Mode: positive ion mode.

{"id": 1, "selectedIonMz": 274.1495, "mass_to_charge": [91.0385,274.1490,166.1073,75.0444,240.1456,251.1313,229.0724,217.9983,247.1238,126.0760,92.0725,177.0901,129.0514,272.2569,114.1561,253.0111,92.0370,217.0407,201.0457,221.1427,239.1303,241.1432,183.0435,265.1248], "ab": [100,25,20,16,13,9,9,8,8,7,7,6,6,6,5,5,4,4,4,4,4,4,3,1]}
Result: Low-mass fragments fit 75.0444 C3H7O2+. Eluted at 0.9 min.

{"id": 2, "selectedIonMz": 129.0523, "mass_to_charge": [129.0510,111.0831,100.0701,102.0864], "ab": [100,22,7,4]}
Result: Best ion formula, uncertain: C4H10NaO3+. This ion alone may not settle the call. Eluted at 1.0 min.

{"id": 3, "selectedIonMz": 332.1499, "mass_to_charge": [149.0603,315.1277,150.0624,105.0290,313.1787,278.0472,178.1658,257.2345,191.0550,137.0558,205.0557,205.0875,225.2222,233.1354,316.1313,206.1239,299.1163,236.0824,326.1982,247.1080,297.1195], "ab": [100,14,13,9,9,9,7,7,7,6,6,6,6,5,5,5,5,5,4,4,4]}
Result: Best ion formula, uncertain: C18H22NO5+. Eluted at 1.0 min.
Structure candidates for C18H18O5 [M+NH4]+, most likely first: Diethylene glycol dibenzoate, O=C(OCCOCCOC(=O)c1ccccc1)c1ccccc1 0.25; something else 0.75
Peak assignments: 149.0603 C9H9O2+

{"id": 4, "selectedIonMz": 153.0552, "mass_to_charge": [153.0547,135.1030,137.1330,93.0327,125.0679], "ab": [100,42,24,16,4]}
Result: Composition C8H9O3+; not identified further. This scan alone may not settle the call. Eluted at 1.0 min.

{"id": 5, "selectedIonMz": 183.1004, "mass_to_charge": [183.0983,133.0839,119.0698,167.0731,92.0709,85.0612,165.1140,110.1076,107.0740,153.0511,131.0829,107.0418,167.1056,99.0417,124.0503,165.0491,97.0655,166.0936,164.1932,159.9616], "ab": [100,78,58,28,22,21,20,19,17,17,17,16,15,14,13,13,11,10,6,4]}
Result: Low-mass fragments fit 119.0698 C5H11O3+, 97.0655 C6H9O+. Eluted at 1.0 min.

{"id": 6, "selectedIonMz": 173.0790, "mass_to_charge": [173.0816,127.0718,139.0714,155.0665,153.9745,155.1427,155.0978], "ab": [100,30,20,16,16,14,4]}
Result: Candidate ion formulas, none certain: C6H14NaO4+ (score 0.11, explains 59%). Eluted at 1.0 min.

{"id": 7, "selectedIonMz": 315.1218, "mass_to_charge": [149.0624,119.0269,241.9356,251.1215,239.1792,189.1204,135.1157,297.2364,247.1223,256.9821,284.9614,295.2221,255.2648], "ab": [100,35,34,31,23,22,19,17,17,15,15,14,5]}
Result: Best ion formula, uncertain: C18H19O5+. This scan alone may not settle the call. Much of the strong signal is not assigned to this ion. Eluted at 1.1 min.

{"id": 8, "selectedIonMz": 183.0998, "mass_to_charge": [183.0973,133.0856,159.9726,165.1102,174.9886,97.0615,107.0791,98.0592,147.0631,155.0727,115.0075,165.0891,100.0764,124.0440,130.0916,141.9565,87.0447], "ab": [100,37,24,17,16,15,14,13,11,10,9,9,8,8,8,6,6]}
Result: Precursor loses H2O to 165.0891. Low-mass fragments fit 87.0447 C4H7O2+. Eluted at 1.2 min.

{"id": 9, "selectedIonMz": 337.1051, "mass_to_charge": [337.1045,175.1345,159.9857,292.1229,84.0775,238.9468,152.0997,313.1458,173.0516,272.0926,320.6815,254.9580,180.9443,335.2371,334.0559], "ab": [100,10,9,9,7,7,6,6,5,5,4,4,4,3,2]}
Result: Best ion formula, uncertain: C18H18NaO5+. This ion alone may not settle the call. Eluted at 1.2 min.

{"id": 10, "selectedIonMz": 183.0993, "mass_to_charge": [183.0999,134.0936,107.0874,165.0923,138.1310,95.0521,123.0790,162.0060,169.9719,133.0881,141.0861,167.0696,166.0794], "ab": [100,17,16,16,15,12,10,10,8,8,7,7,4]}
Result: Best ion formula, uncertain: C6H11N6O+. This scan alone may not settle the call. Eluted at 1.3 min.

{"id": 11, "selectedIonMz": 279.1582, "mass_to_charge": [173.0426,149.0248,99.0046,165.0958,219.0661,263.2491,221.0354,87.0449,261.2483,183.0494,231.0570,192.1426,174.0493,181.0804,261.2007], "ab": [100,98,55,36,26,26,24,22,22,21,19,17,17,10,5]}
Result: Composition C16H23O4+; not identified further. This scan alone may not settle the call. Much of the strong signal is not assigned to this ion. Eluted at 1.4 min.

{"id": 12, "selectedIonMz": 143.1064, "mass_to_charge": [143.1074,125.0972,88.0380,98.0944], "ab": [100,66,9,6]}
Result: C8H15O2+; most likely C8H14O2 as [M+H]+. No structure assigned. Eluted at 1.4 min.
Structure candidates for C8H14O2 [M+H]+, most likely first: gamma-Octanolactone, CCCCC1CCC(=O)O1 0.26; something else 0.74
Peak assignments: 143.1074 C8H15O2+ precursor; 125.0972 C8H13O+ (loss of H2O)

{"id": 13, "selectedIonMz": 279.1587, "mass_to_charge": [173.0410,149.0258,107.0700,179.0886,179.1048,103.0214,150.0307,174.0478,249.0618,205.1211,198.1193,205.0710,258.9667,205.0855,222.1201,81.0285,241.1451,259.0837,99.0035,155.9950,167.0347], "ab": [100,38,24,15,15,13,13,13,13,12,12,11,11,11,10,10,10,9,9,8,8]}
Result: Composition C16H23O4+; not identified further. This scan alone may not settle the call. Much of the strong signal is not assigned to this ion. Eluted at 1.4 min.

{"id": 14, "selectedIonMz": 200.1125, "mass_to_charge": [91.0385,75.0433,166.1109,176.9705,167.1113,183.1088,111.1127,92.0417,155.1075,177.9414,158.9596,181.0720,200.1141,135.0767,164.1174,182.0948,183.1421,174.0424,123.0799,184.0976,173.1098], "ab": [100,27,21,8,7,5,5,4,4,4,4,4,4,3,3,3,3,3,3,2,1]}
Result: C6H18NO6+; most likely C6H14O6 as [M+NH4]+. No structure assigned. This scan alone may not settle the call. Eluted at 1.4 min.
Structure candidates for C6H14O6 [M+NH4]+, most likely first: 2-hydroperoxy-2-(2-hydroperoxypropan-2-ylperoxy)propane, CC(C)(OO)OOC(C)(C)OO 0.10; 1-hydroperoxy-1-(1-hydroperoxypropylperoxy)propane, CCC(OO)OOC(CC)OO 0.09; dimethoxymethylperoxy(dimethoxy)methane, COC(OC)OOC(OC)OC 0.06; OOCCCOOCCCOO (in silico) 0.03; something else 0.72
Peak assignments: 200.1141 C6H18NO6+ precursor; 91.0385 C3H7O3+; 75.0433 C3H7O2+

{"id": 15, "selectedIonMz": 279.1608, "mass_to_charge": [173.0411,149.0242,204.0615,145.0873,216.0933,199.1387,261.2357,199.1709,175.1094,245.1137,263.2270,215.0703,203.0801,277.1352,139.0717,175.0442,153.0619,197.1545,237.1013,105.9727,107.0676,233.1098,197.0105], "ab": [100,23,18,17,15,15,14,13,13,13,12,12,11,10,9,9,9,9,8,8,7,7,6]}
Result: Best ion formula, uncertain: C16H23O4+. This scan alone may not settle the call. Much of the strong signal is not assigned to this ion. Eluted at 1.4 min.

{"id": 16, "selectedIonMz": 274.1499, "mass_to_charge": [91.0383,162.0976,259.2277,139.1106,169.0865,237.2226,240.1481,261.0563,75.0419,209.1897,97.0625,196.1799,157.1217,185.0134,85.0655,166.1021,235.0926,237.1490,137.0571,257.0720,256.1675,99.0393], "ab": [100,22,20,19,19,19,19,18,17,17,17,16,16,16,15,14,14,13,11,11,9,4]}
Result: Low-mass fragments fit 85.0655 C5H9O+. Eluted at 1.4 min.

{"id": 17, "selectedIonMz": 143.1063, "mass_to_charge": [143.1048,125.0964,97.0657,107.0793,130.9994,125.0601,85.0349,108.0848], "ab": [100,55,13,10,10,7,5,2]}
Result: Precursor loses H2O to 125.0964, C2H6O to 97.0657. Candidate ion formulas, none certain: C8H15O2+ (score 0.93, explains 46%). The first would be C8H14O2 as [M+H]+. Under C8H15O2+: fragments: 125.0964 C8H13O+, 97.0657 C6H9O+. Eluted at 1.5 min.

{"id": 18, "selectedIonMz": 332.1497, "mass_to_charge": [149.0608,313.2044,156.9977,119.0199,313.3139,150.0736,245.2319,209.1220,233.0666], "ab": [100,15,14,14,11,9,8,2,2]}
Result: C18H22NO5+; most likely C18H18O5 as [M+NH4]+. No structure assigned. This scan alone may not settle the call. Eluted at 1.5 min.
Structure candidates for C18H18O5 [M+NH4]+, most likely first: Diethylene glycol dibenzoate, O=C(OCCOCCOC(=O)c1ccccc1)c1ccccc1 0.32; something else 0.68
Peak assignments: 149.0608 C9H9O2+

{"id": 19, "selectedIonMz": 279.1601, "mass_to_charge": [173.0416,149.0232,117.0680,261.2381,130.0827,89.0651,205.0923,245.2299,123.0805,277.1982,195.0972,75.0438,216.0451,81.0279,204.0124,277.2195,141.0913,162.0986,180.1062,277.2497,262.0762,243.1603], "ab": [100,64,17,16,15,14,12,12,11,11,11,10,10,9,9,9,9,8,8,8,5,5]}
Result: Composition C16H23O4+; not identified further. This scan alone may not settle the call. Much of the strong signal is not assigned to this ion. Eluted at 1.5 min.

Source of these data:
Acquired on: maXis
Run details: run type: blank
Project: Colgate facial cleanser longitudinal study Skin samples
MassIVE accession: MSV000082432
